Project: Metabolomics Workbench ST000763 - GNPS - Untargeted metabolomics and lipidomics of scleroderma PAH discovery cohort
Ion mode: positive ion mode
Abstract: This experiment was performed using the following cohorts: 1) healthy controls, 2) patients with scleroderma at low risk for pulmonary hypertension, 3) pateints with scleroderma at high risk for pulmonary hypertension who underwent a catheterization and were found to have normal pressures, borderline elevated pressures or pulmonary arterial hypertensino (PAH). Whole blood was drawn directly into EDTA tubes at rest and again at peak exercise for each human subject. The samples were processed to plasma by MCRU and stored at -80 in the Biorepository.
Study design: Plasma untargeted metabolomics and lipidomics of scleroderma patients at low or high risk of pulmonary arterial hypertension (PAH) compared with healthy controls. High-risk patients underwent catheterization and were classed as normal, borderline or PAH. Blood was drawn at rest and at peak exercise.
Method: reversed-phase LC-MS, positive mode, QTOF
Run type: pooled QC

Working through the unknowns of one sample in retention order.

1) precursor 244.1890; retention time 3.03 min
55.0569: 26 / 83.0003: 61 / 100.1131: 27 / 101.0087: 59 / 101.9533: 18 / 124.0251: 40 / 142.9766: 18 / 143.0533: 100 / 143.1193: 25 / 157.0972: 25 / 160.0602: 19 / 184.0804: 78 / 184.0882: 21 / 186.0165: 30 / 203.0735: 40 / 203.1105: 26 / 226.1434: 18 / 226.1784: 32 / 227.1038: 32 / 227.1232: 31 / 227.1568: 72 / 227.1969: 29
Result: Neutral losses: H2O to 226.1784. No formula scored well. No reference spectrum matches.

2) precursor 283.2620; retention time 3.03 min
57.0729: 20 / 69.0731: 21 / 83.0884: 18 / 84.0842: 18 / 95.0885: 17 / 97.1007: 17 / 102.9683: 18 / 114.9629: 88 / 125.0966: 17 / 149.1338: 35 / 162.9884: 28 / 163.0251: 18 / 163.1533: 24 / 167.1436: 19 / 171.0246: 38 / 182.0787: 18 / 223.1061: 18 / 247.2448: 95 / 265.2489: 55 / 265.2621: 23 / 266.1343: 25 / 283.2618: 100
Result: The ion is C18H35O2+.

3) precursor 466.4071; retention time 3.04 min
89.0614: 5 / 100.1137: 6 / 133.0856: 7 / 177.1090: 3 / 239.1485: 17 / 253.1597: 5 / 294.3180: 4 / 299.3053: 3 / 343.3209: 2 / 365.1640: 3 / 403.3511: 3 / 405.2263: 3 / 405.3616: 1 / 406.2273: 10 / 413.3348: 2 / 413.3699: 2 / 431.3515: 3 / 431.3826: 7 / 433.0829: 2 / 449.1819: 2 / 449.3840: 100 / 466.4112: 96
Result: Ion C25H56NO6+, likely [M+NH4]+ of C25H52O6; structure open. This scan alone may not settle the call. Estimated probability 0.89.
Peak assignments: 466.4112 C25H56NO6+ (precursor) | 449.3840 C25H53O6+ | 239.1485 C10H23O6+
Ranked candidates for C25H52O6 [M+NH4]+: CCCCCCCCCCCCCCCOCCOCCOCCOCCOCCO 0.44 | something else 0.56

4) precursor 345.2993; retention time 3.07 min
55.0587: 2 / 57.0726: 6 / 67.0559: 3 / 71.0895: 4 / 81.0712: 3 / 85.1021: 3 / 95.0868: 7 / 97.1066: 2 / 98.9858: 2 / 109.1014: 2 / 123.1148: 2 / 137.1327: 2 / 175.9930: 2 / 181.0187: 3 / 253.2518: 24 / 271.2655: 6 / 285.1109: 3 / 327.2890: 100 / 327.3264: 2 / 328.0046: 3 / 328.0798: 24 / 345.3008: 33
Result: Ion C20H41O4+, likely [M+H]+ of C20H40O4; structure open. This scan alone may not settle the call. Estimated probability 0.85.
Peak assignments: 345.3008 C20H41O4+ (precursor) | 327.2890 C20H39O3+ | 253.2518 C17H33O+

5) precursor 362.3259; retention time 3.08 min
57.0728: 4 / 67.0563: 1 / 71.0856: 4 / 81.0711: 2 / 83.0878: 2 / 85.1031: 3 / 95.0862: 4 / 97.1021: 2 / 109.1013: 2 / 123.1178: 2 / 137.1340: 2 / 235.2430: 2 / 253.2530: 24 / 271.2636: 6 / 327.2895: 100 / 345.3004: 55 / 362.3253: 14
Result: Likely the lipid MG 17:0 (C20H40O4, [M+NH4]+). Estimated probability 0.83.
Peak assignments: 362.3253 C20H44NO4+ (precursor) | 345.3004 C20H41O4+ | 327.2895 C20H39O3+ | 271.2636 C17H35O2+ | 253.2530 C17H33O+ | 95.0862 C7H11+ | 71.0856 C5H11+

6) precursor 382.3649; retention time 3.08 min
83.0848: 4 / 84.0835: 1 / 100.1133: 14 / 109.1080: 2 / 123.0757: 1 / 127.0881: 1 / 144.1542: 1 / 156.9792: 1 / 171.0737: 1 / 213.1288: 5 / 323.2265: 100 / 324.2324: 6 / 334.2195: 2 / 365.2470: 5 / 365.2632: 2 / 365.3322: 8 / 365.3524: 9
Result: Tentative composition C24H48NO2+.

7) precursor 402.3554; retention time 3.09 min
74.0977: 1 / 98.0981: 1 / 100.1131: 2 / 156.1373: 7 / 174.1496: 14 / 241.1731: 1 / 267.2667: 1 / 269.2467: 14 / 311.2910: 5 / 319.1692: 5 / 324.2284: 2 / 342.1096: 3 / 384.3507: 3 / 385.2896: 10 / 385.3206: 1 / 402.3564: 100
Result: Tentative composition C23H48NO4+. This scan alone may not settle the call.

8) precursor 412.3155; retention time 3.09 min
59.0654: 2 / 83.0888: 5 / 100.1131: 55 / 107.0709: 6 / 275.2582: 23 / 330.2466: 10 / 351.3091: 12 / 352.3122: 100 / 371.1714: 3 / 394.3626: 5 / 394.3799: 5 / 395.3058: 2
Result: Low-mass fragments fit 107.0709 C4H11O3+, 100.1131 C6H14N+. No formula scored well. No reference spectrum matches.

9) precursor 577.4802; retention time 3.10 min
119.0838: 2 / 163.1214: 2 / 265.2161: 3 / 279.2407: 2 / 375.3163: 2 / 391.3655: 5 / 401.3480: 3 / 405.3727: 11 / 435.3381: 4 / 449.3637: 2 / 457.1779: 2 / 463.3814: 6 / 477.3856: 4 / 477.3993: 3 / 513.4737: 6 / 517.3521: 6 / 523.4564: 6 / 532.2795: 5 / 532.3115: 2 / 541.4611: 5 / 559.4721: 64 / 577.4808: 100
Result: Ion C36H65O5+, likely [M+H]+ of C36H64O5; structure open. This scan alone may not settle the call. Estimated probability 0.71.
Peak assignments: 577.4808 C36H65O5+ (precursor) | 559.4721 C36H63O4+ | 541.4611 C36H61O3+ | 463.3814 C29H51O4+ | 405.3727 C27H49O2+ | 265.2161 C17H29O2+

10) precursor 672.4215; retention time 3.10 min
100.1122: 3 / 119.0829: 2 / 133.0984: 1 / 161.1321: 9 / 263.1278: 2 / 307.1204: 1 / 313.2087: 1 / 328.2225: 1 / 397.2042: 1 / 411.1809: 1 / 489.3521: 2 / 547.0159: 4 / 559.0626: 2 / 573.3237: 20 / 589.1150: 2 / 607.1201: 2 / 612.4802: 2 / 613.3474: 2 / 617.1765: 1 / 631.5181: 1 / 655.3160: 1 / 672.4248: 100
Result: Neutral losses: C3H9N to 613.3474. Low-mass fragments fit 161.1321 C12H17+, 100.1122 C6H14N+. No formula scored well. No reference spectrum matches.

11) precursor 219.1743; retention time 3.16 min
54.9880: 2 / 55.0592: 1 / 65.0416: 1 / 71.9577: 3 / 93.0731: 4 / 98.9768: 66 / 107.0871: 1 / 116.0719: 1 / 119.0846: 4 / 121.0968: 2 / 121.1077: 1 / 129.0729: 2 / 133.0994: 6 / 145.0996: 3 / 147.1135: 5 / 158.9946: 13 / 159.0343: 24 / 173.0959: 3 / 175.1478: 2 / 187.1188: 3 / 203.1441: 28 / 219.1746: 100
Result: The ion is C15H23O+. This scan alone may not settle the call.

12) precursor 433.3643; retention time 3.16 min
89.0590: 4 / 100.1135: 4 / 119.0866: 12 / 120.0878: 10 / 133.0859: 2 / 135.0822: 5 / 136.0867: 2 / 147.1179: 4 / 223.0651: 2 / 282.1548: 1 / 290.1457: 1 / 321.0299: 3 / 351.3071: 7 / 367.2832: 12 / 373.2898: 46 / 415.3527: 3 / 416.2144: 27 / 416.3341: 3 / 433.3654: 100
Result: Low-mass fragments fit 147.1179 C11H15+, 119.0866 C9H11+, 89.0590 C4H9O2+. No formula scored well. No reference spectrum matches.

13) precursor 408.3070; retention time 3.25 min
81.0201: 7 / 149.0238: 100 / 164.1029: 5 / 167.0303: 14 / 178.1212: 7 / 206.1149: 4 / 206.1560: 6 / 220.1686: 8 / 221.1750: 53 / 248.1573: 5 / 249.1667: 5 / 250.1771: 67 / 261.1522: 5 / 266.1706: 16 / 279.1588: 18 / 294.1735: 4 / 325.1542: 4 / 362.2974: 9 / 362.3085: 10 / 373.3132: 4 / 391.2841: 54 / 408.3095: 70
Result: Ion C24H42NO4+, likely [M+NH4]+ of C24H38O4; structure open. Class: Benzene and substituted derivatives. Estimated probability 0.84.
Peak assignments: 408.3095 C24H42NO4+ (precursor) | 391.2841 C24H39O4+ | 279.1588 C16H23O4+ | 221.1750 C11H25O4+ | 220.1686 C14H22NO+ | 149.0238 C8H5O3+
Ranked candidates for C24H38O4 [M+NH4]+: Bis(2-ethylhexyl) terephthalate, CCCCC(CC)COC(=O)c1ccc(C(=O)OCC(CC)CCCC)cc1 0.30 | bis(2-ethylhexyl) benzene-1,3-dicarboxylate, CCCCC(CC)COC(=O)c1cccc(C(=O)OCC(CC)CCCC)c1 0.09 | dioctyl benzene-1,4-dicarboxylate, CCCCCCCCOC(=O)c1ccc(C(=O)OCCCCCCCC)cc1 0.06 | bis(6-methylheptyl) benzene-1,3-dicarboxylate, CC(C)CCCCCOC(=O)c1cccc(C(=O)OCCCCCC(C)C)c1 0.04 | dioctyl benzene-1,3-dicarboxylate, CCCCCCCCOC(=O)c1cccc(C(=O)OCCCCCCCC)c1 0.04 | something else 0.47

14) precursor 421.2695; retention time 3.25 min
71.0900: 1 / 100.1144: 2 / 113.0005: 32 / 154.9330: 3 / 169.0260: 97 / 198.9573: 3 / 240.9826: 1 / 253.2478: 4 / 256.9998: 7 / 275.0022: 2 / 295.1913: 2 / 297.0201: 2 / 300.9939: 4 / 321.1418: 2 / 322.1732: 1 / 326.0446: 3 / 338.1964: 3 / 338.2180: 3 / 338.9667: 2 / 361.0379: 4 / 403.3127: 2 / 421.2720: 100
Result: Ranked ion formulas (unconfirmed): C21H42O6P+ (score 0.09, explains 34%). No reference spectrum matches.

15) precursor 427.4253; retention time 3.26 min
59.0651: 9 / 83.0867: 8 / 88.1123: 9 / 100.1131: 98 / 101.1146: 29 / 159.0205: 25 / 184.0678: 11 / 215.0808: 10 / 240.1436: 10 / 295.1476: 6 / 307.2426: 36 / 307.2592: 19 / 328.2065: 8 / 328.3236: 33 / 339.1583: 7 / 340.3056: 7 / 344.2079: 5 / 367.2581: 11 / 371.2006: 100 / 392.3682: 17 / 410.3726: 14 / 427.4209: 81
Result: Low-mass fragments fit 100.1131 C6H14N+, 88.1123 C5H14N+. No formula scored well. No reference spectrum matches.

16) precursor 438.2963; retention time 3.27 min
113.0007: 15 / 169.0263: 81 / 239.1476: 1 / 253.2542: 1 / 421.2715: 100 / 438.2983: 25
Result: Neutral losses: NH3 to 421.2715. Ranked ion formulas (unconfirmed): C21H45NO6P+ (score 0.69, explains 96%); C26H41NNaO3+ (score 0.21, explains 96%). Assuming C21H45NO6P+: fragment formulas: 421.2715 C21H42O6P+, 169.0263 C4H10O5P+, 113.0007 CH6O4P+. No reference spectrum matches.

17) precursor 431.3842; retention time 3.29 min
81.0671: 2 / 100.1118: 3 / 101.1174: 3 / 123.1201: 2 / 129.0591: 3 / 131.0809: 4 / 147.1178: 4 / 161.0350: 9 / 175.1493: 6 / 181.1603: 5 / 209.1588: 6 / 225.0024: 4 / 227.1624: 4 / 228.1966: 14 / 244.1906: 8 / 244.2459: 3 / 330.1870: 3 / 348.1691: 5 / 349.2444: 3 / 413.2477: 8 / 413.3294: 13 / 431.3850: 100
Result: Low-mass fragments fit 147.1178 C11H15+, 131.0809 C5H11N2O2+, 100.1118 C6H14N+. No formula scored well. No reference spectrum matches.

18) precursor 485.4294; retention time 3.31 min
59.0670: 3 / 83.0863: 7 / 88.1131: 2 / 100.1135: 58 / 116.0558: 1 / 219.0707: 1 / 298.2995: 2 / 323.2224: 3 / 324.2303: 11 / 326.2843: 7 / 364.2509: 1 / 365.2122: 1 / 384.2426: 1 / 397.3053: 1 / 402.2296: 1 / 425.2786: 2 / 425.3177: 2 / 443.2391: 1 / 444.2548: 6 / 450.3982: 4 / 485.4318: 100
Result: Tentative composition C28H57N2O4+. This scan alone may not settle the call.

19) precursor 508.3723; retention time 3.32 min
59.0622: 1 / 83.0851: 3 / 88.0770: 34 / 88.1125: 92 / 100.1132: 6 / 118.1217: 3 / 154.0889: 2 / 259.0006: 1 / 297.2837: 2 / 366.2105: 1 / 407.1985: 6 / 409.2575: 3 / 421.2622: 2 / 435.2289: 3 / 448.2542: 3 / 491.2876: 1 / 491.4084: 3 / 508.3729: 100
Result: Low-mass fragments fit 100.1132 C6H14N+, 88.1125 C5H14N+. No formula scored well. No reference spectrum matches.

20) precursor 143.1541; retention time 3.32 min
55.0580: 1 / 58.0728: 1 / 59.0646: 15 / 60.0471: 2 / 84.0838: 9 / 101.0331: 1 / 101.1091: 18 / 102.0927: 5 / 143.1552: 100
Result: Tentative composition C8H19N2+. This scan alone may not settle the call.

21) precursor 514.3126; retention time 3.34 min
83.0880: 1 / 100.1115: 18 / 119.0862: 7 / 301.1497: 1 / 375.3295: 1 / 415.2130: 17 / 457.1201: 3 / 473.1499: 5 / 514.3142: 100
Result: Low-mass fragments fit 119.0862 C9H11+, 100.1115 C6H14N+. No formula scored well. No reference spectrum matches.

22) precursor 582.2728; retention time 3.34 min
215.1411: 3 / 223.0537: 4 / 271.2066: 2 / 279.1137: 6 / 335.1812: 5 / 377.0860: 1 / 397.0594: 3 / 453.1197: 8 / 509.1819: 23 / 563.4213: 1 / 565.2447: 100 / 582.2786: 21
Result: Tentative composition C29H46NO7P2+.
